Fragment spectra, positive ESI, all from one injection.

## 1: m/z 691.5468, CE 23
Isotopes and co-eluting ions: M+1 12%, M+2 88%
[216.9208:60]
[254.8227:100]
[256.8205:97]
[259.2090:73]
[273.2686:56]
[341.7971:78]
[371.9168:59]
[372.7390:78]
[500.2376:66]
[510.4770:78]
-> Reads as inorganic or metal-containing ion. Confidence 0.65. Retention time: 1.5 min.

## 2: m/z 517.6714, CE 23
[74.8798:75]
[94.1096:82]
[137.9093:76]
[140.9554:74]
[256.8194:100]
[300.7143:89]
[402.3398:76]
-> Reads as inorganic or metal-containing ion. Confidence 0.65. Retention time: 1.6 min.

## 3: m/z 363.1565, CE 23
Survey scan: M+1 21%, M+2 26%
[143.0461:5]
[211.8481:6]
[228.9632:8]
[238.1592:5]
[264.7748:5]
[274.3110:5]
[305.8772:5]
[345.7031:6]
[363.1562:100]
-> Best ion formula, uncertain: C21H24NaO4+. This ion alone may not settle the call. Retention time: 1.8 min.

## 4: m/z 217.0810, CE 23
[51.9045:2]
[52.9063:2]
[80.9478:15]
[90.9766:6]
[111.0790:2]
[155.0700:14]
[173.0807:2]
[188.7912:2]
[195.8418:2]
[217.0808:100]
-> No confident formula. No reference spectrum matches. The spectrum may be mixed. Retention time: 1.8 min.

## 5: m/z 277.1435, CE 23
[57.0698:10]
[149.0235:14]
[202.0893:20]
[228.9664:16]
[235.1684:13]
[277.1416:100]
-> Best ion formula, uncertain: C16H21O4+. The call may need more than this one scan. The spectrum may be mixed. Retention time: 2.3 min.

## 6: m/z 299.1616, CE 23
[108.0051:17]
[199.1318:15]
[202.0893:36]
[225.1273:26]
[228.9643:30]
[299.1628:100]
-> Composition C17H24NaO3+; not identified further. This ion alone may not settle the call. The spectrum may be mixed. Retention time: 3.1 min.

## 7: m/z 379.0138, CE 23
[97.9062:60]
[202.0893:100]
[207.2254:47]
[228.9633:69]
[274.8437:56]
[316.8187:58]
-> Reads as inorganic or metal-containing ion. Confidence 0.65. Retention time: 3.7 min.

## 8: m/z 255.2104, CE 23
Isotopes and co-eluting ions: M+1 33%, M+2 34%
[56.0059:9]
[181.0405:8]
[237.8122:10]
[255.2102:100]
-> Best ion formula, uncertain: C19H27+. May be an in-source fragment. Retention time: 3.7 min.

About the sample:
Sample origin: Homo sapiens
Acquired on: Thermo Orbitrap Exploris 240
Run details: time: 48 hours post infection; treatment: mock infection; strain: HFF-hTERT fibroblasts; material: cultured fibroblast cells; sample source: Primary human fibroblast cells (HFF)
Title: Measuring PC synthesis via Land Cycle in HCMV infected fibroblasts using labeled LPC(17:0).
